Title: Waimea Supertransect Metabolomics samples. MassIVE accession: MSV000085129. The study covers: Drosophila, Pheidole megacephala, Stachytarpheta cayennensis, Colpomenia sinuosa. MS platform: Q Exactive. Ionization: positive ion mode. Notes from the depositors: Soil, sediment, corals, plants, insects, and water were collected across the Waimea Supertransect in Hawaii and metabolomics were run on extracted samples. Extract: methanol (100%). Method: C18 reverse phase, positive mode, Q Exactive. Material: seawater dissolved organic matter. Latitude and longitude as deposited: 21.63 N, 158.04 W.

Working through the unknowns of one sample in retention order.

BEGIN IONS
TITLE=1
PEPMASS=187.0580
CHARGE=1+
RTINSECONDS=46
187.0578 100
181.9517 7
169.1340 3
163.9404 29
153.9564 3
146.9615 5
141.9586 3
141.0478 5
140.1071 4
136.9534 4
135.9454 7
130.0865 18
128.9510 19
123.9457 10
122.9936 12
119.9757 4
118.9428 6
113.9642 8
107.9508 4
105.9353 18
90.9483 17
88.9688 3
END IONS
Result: Likely inorganic or metal-containing ion. A better scan would help confirm this. (p = 0.78)

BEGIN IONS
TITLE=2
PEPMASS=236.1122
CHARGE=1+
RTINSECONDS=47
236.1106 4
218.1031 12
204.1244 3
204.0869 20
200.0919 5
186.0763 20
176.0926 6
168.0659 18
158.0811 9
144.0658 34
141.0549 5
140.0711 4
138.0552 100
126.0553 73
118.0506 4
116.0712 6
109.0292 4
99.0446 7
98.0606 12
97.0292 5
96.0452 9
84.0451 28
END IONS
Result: Likely Methyl 2-acetamido-2-deoxy-glucopyranoside, COC1OC(CO)C(O)C(O)C1NC(C)=O or a close isomer (C9H17NO6, [M+H]+). Likely class: Organooxygen compounds. (p = 0.78).
Assigned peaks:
m/z 84.0451 C4H6NO+
m/z 96.0452 C5H6NO+
m/z 97.0292 C5H5O2+
m/z 98.0606 C5H8NO+
m/z 99.0446 C5H7O2+
m/z 109.0292 C6H5O2+
m/z 116.0712 C5H10NO2+
m/z 118.0506 C4H8NO3+
m/z 126.0553 C6H8NO2+
m/z 138.0552 C7H8NO2+
m/z 141.0549 C7H9O3+
m/z 144.0658 C6H10NO3+
m/z 158.0811 C7H12NO3+
m/z 168.0659 C8H10NO3+
m/z 176.0926 C7H14NO4+
m/z 186.0763 C8H12NO4+
m/z 200.0919 C9H14NO4+
m/z 204.0869 C8H14NO5+
m/z 218.1031 C9H16NO5+

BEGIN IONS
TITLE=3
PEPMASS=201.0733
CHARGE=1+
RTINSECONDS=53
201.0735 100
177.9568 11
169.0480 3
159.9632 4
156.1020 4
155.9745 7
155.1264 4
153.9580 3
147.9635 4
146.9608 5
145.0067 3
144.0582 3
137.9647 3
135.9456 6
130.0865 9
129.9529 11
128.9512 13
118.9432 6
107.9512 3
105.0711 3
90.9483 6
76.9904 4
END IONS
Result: Likely inorganic or metal-containing ion. (p = 0.80)

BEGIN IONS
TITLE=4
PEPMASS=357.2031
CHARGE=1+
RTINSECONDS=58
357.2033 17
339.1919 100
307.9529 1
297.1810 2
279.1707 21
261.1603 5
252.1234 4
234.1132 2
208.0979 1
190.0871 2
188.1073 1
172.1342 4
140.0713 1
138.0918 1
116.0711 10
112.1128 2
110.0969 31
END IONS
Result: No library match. Ranked ion formulas (unconfirmed): C17H29N2O6+, score 0.83. Top candidate: [M+H]+ of C17H28N2O6. Under C17H29N2O6+: main product ions: 339.1919 C17H27N2O5+, 279.1707 C15H23N2O3+, 261.1603 C15H21N2O2+, 252.1234 C13H18NO4+, 116.0711 C5H10NO2+, 110.0969 C7H12N+.

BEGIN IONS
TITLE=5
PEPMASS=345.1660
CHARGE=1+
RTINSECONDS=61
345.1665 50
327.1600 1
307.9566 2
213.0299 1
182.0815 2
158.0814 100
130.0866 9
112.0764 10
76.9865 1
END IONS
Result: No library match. Ranked ion formulas (unconfirmed): C15H25N2O7+, score 0.65. Top candidate: [M+H]+ of C15H24N2O7. Under C15H25N2O7+: fragments: 158.0814 C7H12NO3+, 130.0866 C6H12NO2+, 112.0764 C6H10NO+.

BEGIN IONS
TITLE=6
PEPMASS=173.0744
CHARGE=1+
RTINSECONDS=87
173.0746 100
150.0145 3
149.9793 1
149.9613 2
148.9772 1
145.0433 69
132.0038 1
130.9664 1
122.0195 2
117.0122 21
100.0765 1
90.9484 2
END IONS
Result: C7H13N2OS+; most likely C7H12N2OS as [M+H]+. No structure assigned. (p = 0.90).
Possible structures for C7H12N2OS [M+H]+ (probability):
3-ethyl-2-ethylimino-1,3-thiazolidin-4-one, CCN=C1SCC(=O)N1CC: 13%
1,3-diethyl-2-sulfanylideneimidazolidin-4-one, CCN1CC(=O)N(CC)C1=S: 9%
none of these: 78%
Assigned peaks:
m/z 117.0122 C3H5N2OS+
m/z 145.0433 C5H9N2OS+
m/z 173.0746 precursor

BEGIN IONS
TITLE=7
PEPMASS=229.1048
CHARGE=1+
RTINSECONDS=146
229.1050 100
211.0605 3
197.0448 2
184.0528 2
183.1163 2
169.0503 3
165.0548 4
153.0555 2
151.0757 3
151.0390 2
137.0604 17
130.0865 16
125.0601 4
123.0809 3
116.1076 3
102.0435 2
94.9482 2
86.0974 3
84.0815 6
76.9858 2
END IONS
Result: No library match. No formula scored well. By mass alone: 153.0555 C8H9O3+, 84.0815 C5H10N+. Often a marker: 84.0815 (lysine or pipecolate immonium); isomers are possible.

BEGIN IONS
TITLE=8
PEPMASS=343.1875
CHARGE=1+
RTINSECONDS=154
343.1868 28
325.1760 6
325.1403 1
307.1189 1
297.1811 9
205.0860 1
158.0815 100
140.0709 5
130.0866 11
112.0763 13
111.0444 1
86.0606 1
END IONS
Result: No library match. Ranked ion formulas (unconfirmed): C16H27N2O6+, score 0.83. Top candidate: [M+H]+ of C16H26N2O6. Under C16H27N2O6+: main product ions: 325.1760 C16H25N2O5+, 297.1811 C15H25N2O4+, 158.0815 C7H12NO3+, 140.0709 C7H10NO2+, 130.0866 C6H12NO2+, 112.0763 C6H10NO+.
